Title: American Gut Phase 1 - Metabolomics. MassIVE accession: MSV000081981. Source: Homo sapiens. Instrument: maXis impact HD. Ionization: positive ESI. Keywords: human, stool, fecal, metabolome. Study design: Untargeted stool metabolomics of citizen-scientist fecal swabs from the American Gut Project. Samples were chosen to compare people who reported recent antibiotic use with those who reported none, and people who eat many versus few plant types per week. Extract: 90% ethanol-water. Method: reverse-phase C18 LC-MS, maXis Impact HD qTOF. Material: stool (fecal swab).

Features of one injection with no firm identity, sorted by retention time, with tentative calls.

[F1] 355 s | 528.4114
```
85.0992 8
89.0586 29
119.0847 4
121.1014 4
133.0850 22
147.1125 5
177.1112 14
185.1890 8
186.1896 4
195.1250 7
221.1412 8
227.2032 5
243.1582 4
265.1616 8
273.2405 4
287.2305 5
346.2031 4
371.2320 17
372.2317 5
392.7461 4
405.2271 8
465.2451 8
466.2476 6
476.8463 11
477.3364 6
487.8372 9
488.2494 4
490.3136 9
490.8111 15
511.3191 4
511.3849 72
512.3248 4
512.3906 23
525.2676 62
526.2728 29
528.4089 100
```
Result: Ion C26H58NO9+, likely [M+NH4]+ of C26H54O9; structure open.

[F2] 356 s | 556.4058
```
87.0429 7 [C4H7O2+]
89.0605 19 [C4H9O2+]
133.0856 22 [C6H13O3+]
161.0938 3
169.1953 6 [C12H25+]
171.1359 11
177.1123 18
213.1841 100 [C13H25O2+]
214.1888 29
227.1989 5 [C14H27O2+]
265.1529 4
281.2451 4
288.1884 3
298.2313 4
303.2574 4
371.2302 7
417.2432 4
468.2877 4
490.3483 4
498.8587 7
499.3630 4
501.3358 10
507.3709 13
507.8770 9
508.3755 4
509.3163 4
509.8503 39
510.3459 12
510.8561 4
512.3275 8
513.3256 4
539.3781 18 [C27H55O10+ loss of NH3]
540.3842 9
553.3063 3
554.3861 4
556.4021 25 [C27H58NO10+ precursor]
```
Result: Ion C27H58NO10+, likely [M+NH4]+ of C27H54O10; structure open. This scan alone may not settle the call. (p = 0.91).
Ranked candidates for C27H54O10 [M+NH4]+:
- CCCCCCCCCCC(=O)OCCOCCOCCOCCOCCOCCOCCOCCO (in silico) 0.17
- other 0.83

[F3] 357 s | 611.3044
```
89.0592 2 [C4H9O2+]
111.0776 3 [C5H12NaO+]
117.0703 5 [C9H9+]
121.0623 2 [C6H10NaO+]
133.0850 5 [C6H13O3+]
140.1162 3
145.1017 2 [C11H13+]
160.1188 3
173.1331 3 [C13H17+]
177.1125 3
225.1871 4
229.1949 7 [C17H25+]
230.1937 3
247.2001 3
289.2148 6
311.1988 2
329.7409 2
371.2159 11
429.2676 2 [C19H41O10+]
431.2393 11 [C23H36NaO6+]
491.2612 18
492.2648 5
549.3013 3 [C28H46NaO9+ loss of CH2O3]
550.3146 3
551.2839 16
552.2889 8
553.3165 2
561.8575 3
564.9077 4
573.4081 2
573.9149 3
608.3300 7
608.4117 4
609.3266 33
609.3995 3
611.3054 100 [C29H48NaO12+ precursor]
```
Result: Ion formula probably C29H48NaO12+. This scan alone may not settle the call. (p = 0.86)

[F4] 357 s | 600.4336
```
87.0436 3
89.0576 25
102.0680 4
131.0733 4
133.0863 27 [C6H13O3+]
157.1201 3
163.0259 4
165.0914 4
175.1457 3
177.1104 7
213.1845 100 [C13H25O2+]
214.1855 9
221.1393 7
227.1988 6 [C14H27O2+]
281.2462 4 [C18H33O2+]
298.2562 4
361.2345 3
517.3728 5 [C28H53O8+ loss of CH9NO3]
527.3189 4
543.3829 5
551.3894 8
551.8937 7
552.3934 4
553.8735 8
554.3754 12
556.3495 10
556.8503 4
557.3487 4
561.3675 4
582.4361 4
583.4100 20
592.3857 3
597.2856 3
597.4285 4
598.4570 8
600.4265 41 [C29H62NO11+ precursor]
```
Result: Ion C29H62NO11+, likely [M+NH4]+ of C29H58O11; structure open. This scan alone may not settle the call. (p = 0.87).
Ranked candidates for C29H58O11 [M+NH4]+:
- CCCCCCCCCCC(=O)OCCOCCOCCOCCOCCOCCOCCOCCOCCO (in silico) 0.15
- other 0.85

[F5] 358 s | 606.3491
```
79.0524 12
89.0583 17
117.0697 12 [C9H9+]
119.0843 31 [C9H11+]
121.0989 15
131.0808 10
133.0855 18 [C6H13O3+]
133.1002 15 [C10H13+]
145.1005 21 [C11H13+]
147.1174 22 [C11H15+]
159.1181 29
161.1315 14 [C12H17+]
173.1323 30 [C13H17+]
199.1259 10
221.1456 13
229.1955 71 [C17H25+]
230.1958 13
289.2155 23 [C19H29O2+]
347.2549 9
349.2383 28 [C21H33O4+]
409.2579 32 [C23H37O6+]
467.3004 15 [C26H43O7+]
469.2787 44 [C25H41O8+]
470.2938 14 [C21H44NO10+]
527.3265 24
528.3334 10
529.3010 100 [C27H45O10+ loss of C2H7NO2]
530.2989 20
551.2921 21 [C25H45NO12+•]
554.3776 11
556.3527 50
556.8563 36
557.3550 11
603.4067 68
604.4102 31
606.3488 32 [C29H52NO12+ precursor]
```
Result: Ion formula probably C29H52NO12+. This scan alone may not settle the call. (p = 0.77)

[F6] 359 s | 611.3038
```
87.0440 2 [C4H7O2+]
89.0592 3 [C4H9O2+]
117.0909 2 [C6H13O2+]
121.0997 2
133.0861 6 [C6H13O3+]
135.0796 2 [C9H11O+]
144.0777 1
145.1000 3 [C11H13+]
155.0973 1
159.1166 2 [C12H15+]
161.1314 1 [C12H17+]
171.1413 1
173.1332 2
177.1107 5
188.1114 2
225.1866 3
227.1996 2 [C14H27O2+]
229.1949 4 [C17H25+]
243.1490 3
297.2417 2 [C18H33O3+]
371.2168 4 [C21H32NaO4+]
383.2285 2 [C17H35O9+]
431.2432 5
432.2410 2
489.2802 1 [C26H42NaO7+]
491.2640 10 [C27H39O8+]
492.2631 2
531.3048 3
549.3045 3 [C28H46NaO9+ loss of CH2O3]
551.2839 13
552.2910 5
573.4076 2
608.3071 3
608.3707 2
609.3253 20
611.3055 100 [C29H48NaO12+ precursor]
```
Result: Ion formula probably C29H48NaO12+. This scan alone may not settle the call. (p = 0.80)

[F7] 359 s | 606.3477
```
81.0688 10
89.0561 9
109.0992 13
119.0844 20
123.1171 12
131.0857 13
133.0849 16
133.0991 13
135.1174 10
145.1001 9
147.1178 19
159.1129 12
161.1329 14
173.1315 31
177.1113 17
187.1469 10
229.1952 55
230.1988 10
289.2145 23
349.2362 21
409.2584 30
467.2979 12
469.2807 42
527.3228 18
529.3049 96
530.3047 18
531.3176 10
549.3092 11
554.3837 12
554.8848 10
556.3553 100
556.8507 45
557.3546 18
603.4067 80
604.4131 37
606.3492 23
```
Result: Ion formula probably C29H52NO12+. This scan alone may not settle the call.

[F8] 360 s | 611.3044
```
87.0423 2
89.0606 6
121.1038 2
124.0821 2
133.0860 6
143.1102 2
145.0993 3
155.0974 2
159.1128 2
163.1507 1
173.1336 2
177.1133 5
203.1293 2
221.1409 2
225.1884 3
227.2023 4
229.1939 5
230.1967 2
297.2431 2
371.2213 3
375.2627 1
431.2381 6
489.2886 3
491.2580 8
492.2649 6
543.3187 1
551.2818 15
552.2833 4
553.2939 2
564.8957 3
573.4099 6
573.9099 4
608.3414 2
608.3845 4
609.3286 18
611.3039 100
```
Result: Ion formula probably C29H48NaO12+.

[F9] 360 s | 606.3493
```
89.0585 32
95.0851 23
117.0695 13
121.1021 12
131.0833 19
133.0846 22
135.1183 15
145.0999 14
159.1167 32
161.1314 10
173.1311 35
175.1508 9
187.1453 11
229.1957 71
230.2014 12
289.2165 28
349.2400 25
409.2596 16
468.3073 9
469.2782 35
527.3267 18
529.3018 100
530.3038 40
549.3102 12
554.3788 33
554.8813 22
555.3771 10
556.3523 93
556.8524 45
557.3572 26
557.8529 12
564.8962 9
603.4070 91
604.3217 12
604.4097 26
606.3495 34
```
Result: Ion formula probably C29H52NO12+. This scan alone may not settle the call.

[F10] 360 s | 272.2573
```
87.0363 2
98.9762 3
105.0471 2
135.1142 2
151.1435 3
194.0686 1
212.1947 2
212.2346 12
213.2447 2
217.1566 2
219.2072 2
228.2371 2
230.2484 70 [C14H32NO+ loss of C2H2O]
231.2523 10
253.2144 2
254.2492 8
270.2795 2
272.2576 100 [C16H34NO2+ precursor]
```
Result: The ion is C16H34NO2+. This scan alone may not settle the call. (p = 0.97)

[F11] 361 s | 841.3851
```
133.0845 12
145.1003 4 [C11H13+]
160.1189 5
165.0667 5
171.1392 4
195.1100 4
197.1295 4
199.1496 4
201.1617 5
221.1385 7 [C10H21O5+]
279.2113 14 [C21H27+]
280.2080 7
339.2312 8 [C23H31O2+]
340.2351 13 [C21H33NaO2+•]
399.2540 5 [C25H35O4+]
400.2575 5
481.2527 9 [C27H38NaO6+]
540.3063 4
541.2775 5 [C29H42NaO8+]
601.3076 6 [C26H49O15+]
661.3045 5
721.3364 10 [C35H54NaO14+]
759.5441 11
760.3770 4
760.5472 5
761.3949 4
779.3805 6 [C38H60NaO15+ loss of CH2O3]
780.3904 4
781.3613 18 [C37H58NaO16+ loss of C2H4O2]
782.3682 7
783.3624 5
837.4094 5
837.5215 5
839.4271 47
839.5059 7
841.3831 100 [C39H62NaO18+ precursor]
```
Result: Ion formula probably C39H62NaO18+. Another ion of the same compound would help confirm this. (p = 0.70)

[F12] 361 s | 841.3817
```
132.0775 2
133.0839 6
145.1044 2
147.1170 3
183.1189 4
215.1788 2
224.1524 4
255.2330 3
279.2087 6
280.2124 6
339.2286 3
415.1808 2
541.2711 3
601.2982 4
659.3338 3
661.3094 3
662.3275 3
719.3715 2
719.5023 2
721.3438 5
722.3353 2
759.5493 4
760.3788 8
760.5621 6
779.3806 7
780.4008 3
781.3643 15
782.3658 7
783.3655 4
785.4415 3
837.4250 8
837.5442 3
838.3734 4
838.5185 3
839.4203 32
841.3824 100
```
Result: Ion formula probably C39H62NaO18+. Another ion of the same compound would help confirm this.

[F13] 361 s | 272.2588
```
81.0668 4
87.0426 4
123.1203 6
150.1028 4
170.1639 4
212.2397 20
213.2432 3
214.9711 2
215.1437 4
215.1779 4
228.1767 2
228.2352 4
230.2472 95 [C14H32NO+ loss of C2H2O]
230.9816 3
231.2511 15
232.2460 3
253.2218 5
254.2440 5
255.2463 9
258.9282 4
272.2590 100 [C16H34NO2+ precursor]
```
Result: The ion is C16H34NO2+. This scan alone may not settle the call. (p = 0.91)

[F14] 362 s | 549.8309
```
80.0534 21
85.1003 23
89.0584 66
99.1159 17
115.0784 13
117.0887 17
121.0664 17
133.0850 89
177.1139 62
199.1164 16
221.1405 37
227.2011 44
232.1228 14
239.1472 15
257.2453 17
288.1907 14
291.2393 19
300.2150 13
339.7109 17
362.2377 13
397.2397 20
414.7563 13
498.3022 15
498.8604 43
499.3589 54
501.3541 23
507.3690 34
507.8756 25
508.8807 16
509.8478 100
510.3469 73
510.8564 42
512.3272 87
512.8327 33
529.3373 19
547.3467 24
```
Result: By mass alone: 99.1159 C7H15+, 85.1003 C6H13+.

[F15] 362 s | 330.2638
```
76.0381 80
77.0430 9
93.0704 4
98.1064 6
107.0900 6
111.1189 7
122.1029 6
123.1208 5
125.0960 3
125.1324 4 [C9H17+]
127.1480 3
130.0447 4
135.1167 5 [C10H15+]
136.9327 7
137.1313 8 [C10H17+]
138.1346 3
148.9980 5
149.1326 6 [C11H17+]
160.9622 5
164.0184 4
164.1575 5
172.0908 4
177.0017 10
199.0144 5
213.2226 5
219.2065 13
221.1284 5
237.2216 23 [C16H29O+ loss of C2H7NO3]
266.2514 4
282.1180 5
295.2439 3
304.0511 6
312.2530 100 [C18H34NO3+ loss of H2O]
313.1964 5
313.2507 22
330.2657 29 [C18H36NO4+ precursor]
```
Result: [M+H]+ of C18H35NO4; a weak lead is 3-hydroxyhexadecanoyl glycine, CCCCCCCCCCCCCC(O)CC(=O)NCC(=O)O or something close to it. This scan alone may not settle the call. (p = 0.54).
Ranked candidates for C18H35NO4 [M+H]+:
- 3-hydroxyhexadecanoyl glycine, CCCCCCCCCCCCCC(O)CC(=O)NCC(=O)O 0.19
- other 0.81
